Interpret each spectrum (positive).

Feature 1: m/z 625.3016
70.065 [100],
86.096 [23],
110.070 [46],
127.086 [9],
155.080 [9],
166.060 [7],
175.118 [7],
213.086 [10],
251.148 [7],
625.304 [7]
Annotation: Best ion formula, uncertain: C36H41N4O6+. This spectrum alone may not be enough to confirm it. Estimated probability 0.54. It comes off at 720 s.
Annotated peaks: m/z 625.304 precursor | m/z 251.148 C12H19N4O2+ | m/z 213.086 C9H13N2O4+ | m/z 175.118 C6H15N4O2+ | m/z 166.060 C7H8N3O2+ | m/z 155.080 C7H11N2O2+ | m/z 127.086 C6H11N2O+ | m/z 110.070 C5H8N3+ | m/z 86.096 C5H12N+ | m/z 70.065 C4H8N+

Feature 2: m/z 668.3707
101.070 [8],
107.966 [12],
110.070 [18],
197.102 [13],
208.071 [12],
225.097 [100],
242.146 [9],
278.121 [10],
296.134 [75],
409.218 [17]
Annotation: Best ion formula, uncertain: C29H50N9O9+. Estimated probability 0.55. It comes off at 593 s.
Annotated peaks: m/z 278.121 C11H20NO7+ | m/z 225.097 C9H13N4O3+ | m/z 208.071 C9H10N3O3+ | m/z 197.102 C8H13N4O2+ | m/z 110.070 C5H8N3+ | m/z 101.070 C4H9N2O+

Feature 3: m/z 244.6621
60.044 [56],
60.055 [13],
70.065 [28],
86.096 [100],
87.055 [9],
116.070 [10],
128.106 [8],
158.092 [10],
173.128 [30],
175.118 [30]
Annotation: No annotation. It comes off at 465 s.

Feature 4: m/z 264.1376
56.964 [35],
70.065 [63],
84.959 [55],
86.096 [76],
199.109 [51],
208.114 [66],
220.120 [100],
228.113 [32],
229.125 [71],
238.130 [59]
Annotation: Fragments with one fitting formula: 86.096 C5H12N+, 70.065 C4H8N+. Possible markers: 86.096 (leucine or isoleucine immonium), 70.065 (proline immonium). It comes off at 470 s.

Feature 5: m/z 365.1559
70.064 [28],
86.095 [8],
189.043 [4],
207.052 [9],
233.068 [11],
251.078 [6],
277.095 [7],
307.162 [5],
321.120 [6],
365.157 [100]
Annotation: Fragments with one fitting formula: 86.095 C5H12N+, 70.064 C4H8N+. Possible markers: 86.095 (leucine or isoleucine immonium), 70.064 (proline immonium). It comes off at 515 s.

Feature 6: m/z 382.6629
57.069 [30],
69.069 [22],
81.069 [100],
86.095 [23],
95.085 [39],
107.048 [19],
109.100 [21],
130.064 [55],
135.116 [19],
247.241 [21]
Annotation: Fragments with one fitting formula: 135.116 C10H15+, 130.064 C9H8N+, 109.100 C8H13+, 107.048 C7H7O+, 95.085 C7H11+, 86.095 C5H12N+, 81.069 C6H9+, 69.069 C5H9+, 57.069 C4H9+. Possible markers: 130.064 (indole methylene), 86.095 (leucine or isoleucine immonium). It comes off at 542 s.

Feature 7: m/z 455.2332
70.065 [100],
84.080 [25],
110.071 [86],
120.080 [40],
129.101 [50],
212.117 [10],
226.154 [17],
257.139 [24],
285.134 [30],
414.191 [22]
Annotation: Ranked ion formulas (unconfirmed): C17H35N4O10+, score 0.14. Fragments with one fitting formula: 129.101 C6H13N2O+, 120.080 C8H10N+, 110.071 C5H8N3+, 84.080 C5H10N+, 70.065 C4H8N+. Possible markers: 120.080 (phenylalanine immonium), 110.071 (histidine immonium), 84.080 (lysine or pipecolate immonium). It comes off at 719 s.

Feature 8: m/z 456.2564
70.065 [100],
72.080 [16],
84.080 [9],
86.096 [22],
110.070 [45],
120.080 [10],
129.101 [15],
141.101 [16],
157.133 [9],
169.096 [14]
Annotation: Fragments with one fitting formula: 169.096 C8H13N2O2+, 157.133 C8H17N2O+, 141.101 C7H13N2O+, 129.101 C6H13N2O+, 120.080 C8H10N+, 110.070 C5H8N3+, 86.096 C5H12N+, 84.080 C5H10N+, 72.080 C4H10N+, 70.065 C4H8N+. Possible markers: 110.070 (histidine immonium), 86.096 (leucine or isoleucine immonium), 70.065 (proline immonium). It comes off at 717 s.

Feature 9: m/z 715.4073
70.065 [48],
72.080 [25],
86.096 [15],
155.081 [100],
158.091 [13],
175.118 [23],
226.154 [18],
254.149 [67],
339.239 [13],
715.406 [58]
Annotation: Fragments with one fitting formula: 158.091 C6H12N3O2+, 155.081 C7H11N2O2+, 86.096 C5H12N+, 72.080 C4H10N+, 70.065 C4H8N+. Possible markers: 86.096 (leucine or isoleucine immonium), 70.065 (proline immonium). It comes off at 428 s.

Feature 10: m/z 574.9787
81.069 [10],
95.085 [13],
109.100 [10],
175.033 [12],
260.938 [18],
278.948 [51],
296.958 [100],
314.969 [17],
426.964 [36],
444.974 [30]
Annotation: Likely inorganic or metal-containing ion. Estimated probability 0.65. It comes off at 476 s.

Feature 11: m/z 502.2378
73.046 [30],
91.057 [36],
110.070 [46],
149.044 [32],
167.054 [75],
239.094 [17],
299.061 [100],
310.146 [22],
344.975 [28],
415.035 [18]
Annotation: Fragments with one fitting formula: 149.044 C5H9O5+, 110.070 C5H8N3+. Possible markers: 110.070 (histidine immonium). It comes off at 567 s.

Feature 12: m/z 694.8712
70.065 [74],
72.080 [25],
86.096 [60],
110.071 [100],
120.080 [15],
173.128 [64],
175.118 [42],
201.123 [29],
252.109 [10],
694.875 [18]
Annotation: Fragments with one fitting formula: 173.128 C8H17N2O2+, 120.080 C8H10N+, 110.071 C5H8N3+, 86.096 C5H12N+, 72.080 C4H10N+, 70.065 C4H8N+. Possible markers: 120.080 (phenylalanine immonium), 110.071 (histidine immonium), 86.096 (leucine or isoleucine immonium). It comes off at 720 s.

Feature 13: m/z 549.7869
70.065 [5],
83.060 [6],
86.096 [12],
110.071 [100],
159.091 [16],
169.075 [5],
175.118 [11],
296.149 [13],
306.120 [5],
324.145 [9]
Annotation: Fragments with one fitting formula: 159.091 C10H11N2+, 110.071 C5H8N3+, 86.096 C5H12N+, 83.060 C4H7N2+. Possible markers: 159.091 (tryptophan immonium), 110.071 (histidine immonium). It comes off at 628 s.

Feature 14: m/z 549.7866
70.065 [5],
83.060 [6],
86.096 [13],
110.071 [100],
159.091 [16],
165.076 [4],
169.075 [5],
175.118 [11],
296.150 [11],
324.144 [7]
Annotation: Fragments with one fitting formula: 159.091 C10H11N2+, 110.071 C5H8N3+, 86.096 C5H12N+, 83.060 C4H7N2+, 70.065 C4H8N+. Possible markers: 159.091 (tryptophan immonium), 110.071 (histidine immonium). It comes off at 698 s.

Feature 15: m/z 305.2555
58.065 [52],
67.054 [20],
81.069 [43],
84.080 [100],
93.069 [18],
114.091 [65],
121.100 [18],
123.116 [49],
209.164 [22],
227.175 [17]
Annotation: Fragments with one fitting formula: 123.116 C9H15+, 114.091 C6H12NO+, 93.069 C7H9+, 84.080 C5H10N+, 81.069 C6H9+, 67.054 C5H7+, 58.065 C3H8N+. Possible markers: 84.080 (lysine or pipecolate immonium). It comes off at 514 s.

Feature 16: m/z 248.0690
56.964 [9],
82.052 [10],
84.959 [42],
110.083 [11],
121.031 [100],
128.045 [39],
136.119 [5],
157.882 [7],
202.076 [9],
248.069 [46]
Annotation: Likely tinidazole, CCS(=O)(=O)CCn1c([N+](=O)[O-])cnc1C (C8H13N3O4S, [M+H]+). Class: Azoles. Estimated probability 0.89. It comes off at 592 s.
Annotated peaks: m/z 248.069 precursor | m/z 128.045 C4H6N3O2+ from *n1c([N+](=O)[O-])cnc1C | m/z 121.031 C4H9O2S+ from *CCS(=O)(=O)CC
Possible structures for C8H13N3O4S [M+H]+ (probability): tinidazole, CCS(=O)(=O)CCn1c([N+](=O)[O-])cnc1C, p=0.89 | something else, p=0.11

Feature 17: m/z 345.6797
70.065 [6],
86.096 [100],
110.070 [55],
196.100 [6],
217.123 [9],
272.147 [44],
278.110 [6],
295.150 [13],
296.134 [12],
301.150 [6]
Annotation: Fragments with one fitting formula: 110.070 C5H8N3+, 86.096 C5H12N+, 70.065 C4H8N+. Possible markers: 110.070 (histidine immonium), 86.096 (leucine or isoleucine immonium). It comes off at 521 s.

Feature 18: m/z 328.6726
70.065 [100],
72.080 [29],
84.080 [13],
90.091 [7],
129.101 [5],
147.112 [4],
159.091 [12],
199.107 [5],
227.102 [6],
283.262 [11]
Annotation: Fragments with one fitting formula: 90.091 C4H12NO+, 84.080 C5H10N+, 72.080 C4H10N+, 70.065 C4H8N+. Possible markers: 70.065 (proline immonium). It comes off at 480 s.

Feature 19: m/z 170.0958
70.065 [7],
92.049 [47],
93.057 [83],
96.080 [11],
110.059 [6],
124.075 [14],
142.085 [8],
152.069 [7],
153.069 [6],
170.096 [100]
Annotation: Ion formula C12H12N+; adduct and structure open. A better scan would help confirm this. Estimated probability 0.98. It comes off at 458 s.
Annotated peaks: m/z 170.096 precursor | m/z 153.069 C12H9+ | m/z 93.057 C6H7N+• | m/z 92.049 C6H6N+ | m/z 70.065 C4H8N+

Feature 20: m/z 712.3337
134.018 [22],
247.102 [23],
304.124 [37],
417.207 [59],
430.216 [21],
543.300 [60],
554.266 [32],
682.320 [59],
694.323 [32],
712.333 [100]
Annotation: Precursor loses H2O to 694.323, CH2O to 682.320. It comes off at 519 s.

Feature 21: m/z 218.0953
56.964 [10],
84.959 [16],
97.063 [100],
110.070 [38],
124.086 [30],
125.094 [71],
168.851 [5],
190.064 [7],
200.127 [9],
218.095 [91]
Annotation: Ranked ion formulas (unconfirmed): C8H16N3O2S+, score 0.27. Fragments with one fitting formula: 124.086 C6H10N3+, 110.070 C5H8N3+. Possible markers: 110.070 (histidine immonium). It comes off at 434 s.

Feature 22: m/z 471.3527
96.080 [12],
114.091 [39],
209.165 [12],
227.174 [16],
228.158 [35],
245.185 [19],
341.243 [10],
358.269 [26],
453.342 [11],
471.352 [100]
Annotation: Likely NCCCCCC(=O)NCCCCCC(=O)NCCCCCC(=O)NCCCCCC(=O)O (C24H46N4O5, [M+H]+). Class: Fatty Acyls. Estimated probability 0.77. It comes off at 575 s.
Annotated peaks: m/z 471.352 precursor | m/z 341.243 C21H31N3O+• | m/z 245.185 C12H25N2O3+ from *NCCCCCC(=O)NCCCCCC(=O)O | m/z 228.158 C12H22NO3+ from *CCCCCC(=O)NCCCCCC(=O)O | m/z 227.174 C12H23N2O2+ from *C(=O)CCCCCNC(=O)CCCCCN | m/z 114.091 C6H12NO+ from *C(=O)CCCCCN | m/z 96.080 C6H10N+
Possible structures for C24H46N4O5 [M+H]+ (probability): NCCCCCC(=O)NCCCCCC(=O)NCCCCCC(=O)NCCCCCC(=O)O, p=0.77 | something else, p=0.23

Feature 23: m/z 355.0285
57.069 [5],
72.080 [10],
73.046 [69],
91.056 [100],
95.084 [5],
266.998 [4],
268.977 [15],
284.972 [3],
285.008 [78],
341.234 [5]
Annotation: Likely siloxane background ion. Estimated probability 0.95. It comes off at 477 s.

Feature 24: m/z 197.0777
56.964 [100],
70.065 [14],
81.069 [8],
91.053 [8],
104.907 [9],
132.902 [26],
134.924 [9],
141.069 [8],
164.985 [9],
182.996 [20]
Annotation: Fragments with one fitting formula: 81.069 C6H9+. It comes off at 679 s.

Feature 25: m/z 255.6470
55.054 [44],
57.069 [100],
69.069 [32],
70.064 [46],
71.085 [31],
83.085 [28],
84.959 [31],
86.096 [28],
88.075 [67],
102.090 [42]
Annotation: Fragments with one fitting formula: 55.054 C4H7+. It comes off at 471 s.

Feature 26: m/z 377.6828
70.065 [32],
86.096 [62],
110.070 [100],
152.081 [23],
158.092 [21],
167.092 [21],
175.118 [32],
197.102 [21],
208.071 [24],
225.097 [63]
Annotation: Fragments with one fitting formula: 167.092 C7H11N4O+, 158.092 C6H12N3O2+, 152.081 C7H10N3O+, 110.070 C5H8N3+, 86.096 C5H12N+, 70.065 C4H8N+. Possible markers: 110.070 (histidine immonium), 86.096 (leucine or isoleucine immonium), 70.065 (proline immonium). It comes off at 430 s.

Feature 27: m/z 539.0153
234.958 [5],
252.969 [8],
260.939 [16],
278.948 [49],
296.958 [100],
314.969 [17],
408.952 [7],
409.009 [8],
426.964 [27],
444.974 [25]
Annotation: Likely inorganic or metal-containing ion. Estimated probability 0.65. It comes off at 476 s.

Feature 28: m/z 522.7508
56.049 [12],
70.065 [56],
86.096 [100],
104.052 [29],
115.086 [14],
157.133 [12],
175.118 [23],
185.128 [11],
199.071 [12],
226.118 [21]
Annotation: Fragments with one fitting formula: 157.133 C8H17N2O+, 115.086 C5H11N2O+, 86.096 C5H12N+, 70.065 C4H8N+, 56.049 C3H6N+. Possible markers: 86.096 (leucine or isoleucine immonium), 70.065 (proline immonium). It comes off at 599 s.

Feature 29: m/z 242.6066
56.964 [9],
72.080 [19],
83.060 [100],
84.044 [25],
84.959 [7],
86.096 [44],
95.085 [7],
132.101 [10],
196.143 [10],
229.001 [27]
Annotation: Unassigned. It comes off at 572 s.

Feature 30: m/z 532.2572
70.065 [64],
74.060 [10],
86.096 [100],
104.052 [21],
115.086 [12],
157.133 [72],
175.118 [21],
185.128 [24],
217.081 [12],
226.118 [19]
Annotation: Ranked ion formulas (unconfirmed): C26H38N5O5S+, score 0.11. Fragments with one fitting formula: 157.133 C8H17N2O+, 115.086 C5H11N2O+, 86.096 C5H12N+, 74.060 C3H8NO+, 70.065 C4H8N+. Possible markers: 86.096 (leucine or isoleucine immonium), 70.065 (proline immonium). It comes off at 598 s.

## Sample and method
Species: Homo sapiens
Acquired on: Orbitrap Fusion Lumos
Material: plasma (NIST RM 8231 suite)
Group: suite 3 material C
Extract: cold ethanol protein precipitation
Method: C18 HSS T3, positive mode
Dataset: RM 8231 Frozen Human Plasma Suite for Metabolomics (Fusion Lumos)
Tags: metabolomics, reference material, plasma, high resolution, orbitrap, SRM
